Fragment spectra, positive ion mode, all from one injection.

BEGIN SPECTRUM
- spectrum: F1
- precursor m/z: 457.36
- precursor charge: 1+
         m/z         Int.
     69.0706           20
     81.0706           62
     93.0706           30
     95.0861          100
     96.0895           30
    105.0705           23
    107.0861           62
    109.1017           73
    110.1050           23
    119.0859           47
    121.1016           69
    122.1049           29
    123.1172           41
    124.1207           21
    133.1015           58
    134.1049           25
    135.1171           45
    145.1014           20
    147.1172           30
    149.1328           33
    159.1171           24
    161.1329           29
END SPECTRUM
Small ions: 109.1017 C8H13+, 107.0861 C8H11+, 95.0861 C7H11+. RT = 7.5 min

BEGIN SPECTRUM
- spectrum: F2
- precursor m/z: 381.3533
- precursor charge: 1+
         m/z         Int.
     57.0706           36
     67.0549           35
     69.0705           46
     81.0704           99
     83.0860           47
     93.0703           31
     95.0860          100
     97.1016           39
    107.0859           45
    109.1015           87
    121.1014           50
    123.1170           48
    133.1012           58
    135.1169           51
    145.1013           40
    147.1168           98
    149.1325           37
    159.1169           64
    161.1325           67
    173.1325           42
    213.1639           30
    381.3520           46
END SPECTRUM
Small ions: 147.1168 C11H15+, 95.0860 C7H11+, 81.0704 C6H9+. RT = 7.5 min

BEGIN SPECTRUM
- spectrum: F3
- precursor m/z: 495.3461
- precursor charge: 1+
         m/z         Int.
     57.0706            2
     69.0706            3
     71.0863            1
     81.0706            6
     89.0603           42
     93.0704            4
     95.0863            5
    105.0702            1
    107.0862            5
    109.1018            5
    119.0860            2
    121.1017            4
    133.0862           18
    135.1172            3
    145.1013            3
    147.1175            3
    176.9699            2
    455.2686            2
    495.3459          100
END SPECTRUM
Small ions: 109.1018 C8H13+, 93.0704 C7H9+, 89.0603 C4H9O2+. Commonly read as 89.0603 (polyethylene glycol unit), though other structures fit. RT = 7.5 min

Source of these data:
Organism or sample type: Euphorbiaceae
Mass spectrometer: Q-Exactive Plus
Preparation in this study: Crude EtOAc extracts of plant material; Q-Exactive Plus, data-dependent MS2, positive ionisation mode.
Extract: ethyl acetate
Method: Q-Exactive Plus, ddMS2, positive mode
Setting: New Caledonia
Material: plant crude extract
Study: New Caledonian Euphorbiaceae part1
MassIVE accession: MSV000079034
